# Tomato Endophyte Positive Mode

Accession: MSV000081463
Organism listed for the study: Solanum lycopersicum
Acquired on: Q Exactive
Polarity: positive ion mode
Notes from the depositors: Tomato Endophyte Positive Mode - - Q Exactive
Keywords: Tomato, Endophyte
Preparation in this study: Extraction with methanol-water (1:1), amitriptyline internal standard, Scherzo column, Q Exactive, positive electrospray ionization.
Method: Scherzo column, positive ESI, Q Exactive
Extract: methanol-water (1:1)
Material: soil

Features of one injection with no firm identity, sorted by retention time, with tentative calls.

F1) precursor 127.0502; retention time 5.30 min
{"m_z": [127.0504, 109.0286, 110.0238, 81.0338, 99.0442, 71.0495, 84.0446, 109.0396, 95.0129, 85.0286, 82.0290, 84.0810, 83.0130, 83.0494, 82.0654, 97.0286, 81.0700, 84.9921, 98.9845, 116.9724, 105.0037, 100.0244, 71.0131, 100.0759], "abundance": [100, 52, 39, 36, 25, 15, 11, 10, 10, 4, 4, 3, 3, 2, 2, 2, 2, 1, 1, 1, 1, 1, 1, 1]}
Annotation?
The ion is C5H7N2O2+.

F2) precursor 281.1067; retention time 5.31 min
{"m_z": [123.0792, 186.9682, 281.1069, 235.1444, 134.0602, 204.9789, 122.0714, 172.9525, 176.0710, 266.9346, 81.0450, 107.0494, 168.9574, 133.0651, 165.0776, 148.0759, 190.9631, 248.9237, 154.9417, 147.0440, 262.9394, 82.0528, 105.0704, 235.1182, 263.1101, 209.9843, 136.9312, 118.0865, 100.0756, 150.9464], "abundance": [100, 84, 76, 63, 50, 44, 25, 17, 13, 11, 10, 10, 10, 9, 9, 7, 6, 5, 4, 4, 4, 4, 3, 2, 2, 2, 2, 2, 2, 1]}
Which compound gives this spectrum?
Ion formula probably C12H17N4O2S+.

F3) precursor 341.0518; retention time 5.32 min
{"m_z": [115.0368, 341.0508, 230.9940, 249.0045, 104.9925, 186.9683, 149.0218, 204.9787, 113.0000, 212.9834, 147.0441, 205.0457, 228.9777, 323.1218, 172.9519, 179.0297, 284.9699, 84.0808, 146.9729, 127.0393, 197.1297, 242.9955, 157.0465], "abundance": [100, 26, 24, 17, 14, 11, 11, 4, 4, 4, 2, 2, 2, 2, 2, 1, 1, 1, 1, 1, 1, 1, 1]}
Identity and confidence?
[M+Na]+ of C9H18O10S; a weak lead is O=S(=O)(O)CC1OC(OCC(O)CO)C(O)C(O)C1O or something close to it. Likely class: Glycerolipids.
Candidates for C9H18O10S [M+Na]+, with the chance of each: O=S(=O)(O)CC1OC(OCC(O)CO)C(O)C(O)C1O: 68% | O=S(=O)(O)CC1OC(OC(CO)CO)C(O)C(O)C1O: 13% | something else: 19%
Assigned peaks: 341.0508 C9H18NaO10S+ precursor | 249.0045 C6H10NaO7S+ loss of C3H8O3 | 204.9787 C4H6NaO6S+ | 115.0368 C3H8NaO3+

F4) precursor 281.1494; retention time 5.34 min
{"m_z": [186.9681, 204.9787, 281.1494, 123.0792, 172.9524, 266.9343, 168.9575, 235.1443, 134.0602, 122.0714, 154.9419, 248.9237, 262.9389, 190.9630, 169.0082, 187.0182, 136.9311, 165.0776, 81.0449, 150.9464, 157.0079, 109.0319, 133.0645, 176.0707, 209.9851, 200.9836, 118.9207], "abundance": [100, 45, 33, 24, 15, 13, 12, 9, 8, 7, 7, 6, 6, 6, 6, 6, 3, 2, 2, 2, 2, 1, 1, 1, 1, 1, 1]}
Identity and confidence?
Ion formula probably C14H21N2O4+. This scan alone may not settle the call. Some main peaks are unassigned, so the spectrum may be mixed.

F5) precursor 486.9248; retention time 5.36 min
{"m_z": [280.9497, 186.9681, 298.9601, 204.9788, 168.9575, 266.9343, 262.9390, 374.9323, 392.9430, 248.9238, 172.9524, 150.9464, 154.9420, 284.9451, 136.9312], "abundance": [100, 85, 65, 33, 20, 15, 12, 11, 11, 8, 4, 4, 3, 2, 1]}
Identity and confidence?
Reads as inorganic or metal-containing ion.

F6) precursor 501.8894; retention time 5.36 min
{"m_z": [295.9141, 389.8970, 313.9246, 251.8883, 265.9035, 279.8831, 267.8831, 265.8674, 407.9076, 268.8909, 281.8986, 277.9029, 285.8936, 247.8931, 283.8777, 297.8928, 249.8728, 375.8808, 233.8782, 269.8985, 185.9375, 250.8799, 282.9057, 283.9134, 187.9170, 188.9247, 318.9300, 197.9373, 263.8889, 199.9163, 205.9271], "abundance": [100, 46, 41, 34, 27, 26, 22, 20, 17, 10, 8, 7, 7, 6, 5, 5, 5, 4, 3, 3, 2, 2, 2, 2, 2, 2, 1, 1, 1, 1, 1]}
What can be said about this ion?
Reads as inorganic or metal-containing ion.

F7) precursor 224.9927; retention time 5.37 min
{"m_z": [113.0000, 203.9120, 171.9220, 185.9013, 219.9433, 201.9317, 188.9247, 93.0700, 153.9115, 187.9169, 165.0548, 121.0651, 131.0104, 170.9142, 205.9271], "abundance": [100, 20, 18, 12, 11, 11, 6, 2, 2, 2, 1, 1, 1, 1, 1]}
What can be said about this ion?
Reads as inorganic or metal-containing ion.

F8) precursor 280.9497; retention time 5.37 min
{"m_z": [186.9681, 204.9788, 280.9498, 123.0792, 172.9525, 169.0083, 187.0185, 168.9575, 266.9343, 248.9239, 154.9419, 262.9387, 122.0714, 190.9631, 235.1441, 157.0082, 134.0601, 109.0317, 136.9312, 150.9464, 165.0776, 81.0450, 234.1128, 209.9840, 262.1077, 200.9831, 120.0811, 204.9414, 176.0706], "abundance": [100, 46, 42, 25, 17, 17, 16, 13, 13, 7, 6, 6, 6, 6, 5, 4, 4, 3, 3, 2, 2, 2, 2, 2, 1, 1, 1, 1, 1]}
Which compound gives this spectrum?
Reads as inorganic or metal-containing ion.

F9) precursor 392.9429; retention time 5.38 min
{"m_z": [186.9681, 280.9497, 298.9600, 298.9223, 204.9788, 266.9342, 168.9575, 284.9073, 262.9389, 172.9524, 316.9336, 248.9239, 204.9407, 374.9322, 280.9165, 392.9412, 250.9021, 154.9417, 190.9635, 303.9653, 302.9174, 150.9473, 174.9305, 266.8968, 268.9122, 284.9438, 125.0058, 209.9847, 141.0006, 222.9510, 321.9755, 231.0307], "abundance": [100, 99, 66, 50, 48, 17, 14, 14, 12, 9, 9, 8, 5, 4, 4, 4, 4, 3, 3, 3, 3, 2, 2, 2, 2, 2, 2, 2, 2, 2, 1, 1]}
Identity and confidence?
Reads as inorganic or metal-containing ion.

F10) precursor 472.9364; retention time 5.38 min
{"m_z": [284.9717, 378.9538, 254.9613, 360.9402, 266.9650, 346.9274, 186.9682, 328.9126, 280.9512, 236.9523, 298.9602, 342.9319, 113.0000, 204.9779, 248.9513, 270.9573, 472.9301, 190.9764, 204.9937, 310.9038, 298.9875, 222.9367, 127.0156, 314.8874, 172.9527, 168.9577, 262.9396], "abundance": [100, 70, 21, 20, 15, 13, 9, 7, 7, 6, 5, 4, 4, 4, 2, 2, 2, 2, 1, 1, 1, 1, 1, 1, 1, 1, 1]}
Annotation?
Reads as inorganic or metal-containing ion.

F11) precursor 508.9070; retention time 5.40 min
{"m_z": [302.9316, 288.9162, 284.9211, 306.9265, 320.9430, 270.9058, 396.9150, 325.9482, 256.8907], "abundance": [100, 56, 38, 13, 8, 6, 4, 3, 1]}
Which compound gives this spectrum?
Reads as inorganic or metal-containing ion.

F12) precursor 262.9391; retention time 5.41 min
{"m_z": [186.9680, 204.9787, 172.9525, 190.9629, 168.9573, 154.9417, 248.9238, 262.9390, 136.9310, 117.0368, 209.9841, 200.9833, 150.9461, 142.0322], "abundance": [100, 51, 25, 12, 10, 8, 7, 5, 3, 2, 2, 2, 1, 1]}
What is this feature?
Reads as inorganic or metal-containing ion.

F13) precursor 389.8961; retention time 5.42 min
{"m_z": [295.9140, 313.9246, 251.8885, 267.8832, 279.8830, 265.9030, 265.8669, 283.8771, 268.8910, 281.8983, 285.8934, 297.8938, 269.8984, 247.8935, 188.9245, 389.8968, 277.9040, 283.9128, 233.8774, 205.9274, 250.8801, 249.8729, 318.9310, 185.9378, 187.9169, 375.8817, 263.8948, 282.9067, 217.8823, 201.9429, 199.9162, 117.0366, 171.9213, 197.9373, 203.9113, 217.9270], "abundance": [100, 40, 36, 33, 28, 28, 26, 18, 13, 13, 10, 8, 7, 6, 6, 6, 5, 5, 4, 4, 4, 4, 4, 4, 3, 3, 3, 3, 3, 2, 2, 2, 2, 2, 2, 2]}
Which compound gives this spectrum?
Reads as inorganic or metal-containing ion.

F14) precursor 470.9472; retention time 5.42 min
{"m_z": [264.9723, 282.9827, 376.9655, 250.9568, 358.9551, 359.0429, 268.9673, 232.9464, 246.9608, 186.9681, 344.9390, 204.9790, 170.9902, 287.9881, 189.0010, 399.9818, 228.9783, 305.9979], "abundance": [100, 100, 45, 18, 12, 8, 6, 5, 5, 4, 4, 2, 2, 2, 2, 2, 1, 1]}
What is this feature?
Reads as inorganic or metal-containing ion.

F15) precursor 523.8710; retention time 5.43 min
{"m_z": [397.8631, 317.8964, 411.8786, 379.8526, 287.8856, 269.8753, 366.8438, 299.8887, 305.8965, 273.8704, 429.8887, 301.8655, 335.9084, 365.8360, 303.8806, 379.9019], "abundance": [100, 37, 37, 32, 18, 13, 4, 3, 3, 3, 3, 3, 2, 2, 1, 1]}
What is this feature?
Reads as inorganic or metal-containing ion.

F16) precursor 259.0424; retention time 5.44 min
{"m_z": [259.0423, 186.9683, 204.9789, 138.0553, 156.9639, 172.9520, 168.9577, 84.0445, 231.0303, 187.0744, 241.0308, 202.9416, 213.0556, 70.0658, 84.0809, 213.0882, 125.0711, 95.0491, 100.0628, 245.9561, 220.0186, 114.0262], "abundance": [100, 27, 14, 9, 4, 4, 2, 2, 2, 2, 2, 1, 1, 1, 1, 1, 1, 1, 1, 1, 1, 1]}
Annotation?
Reads as inorganic or metal-containing ion.
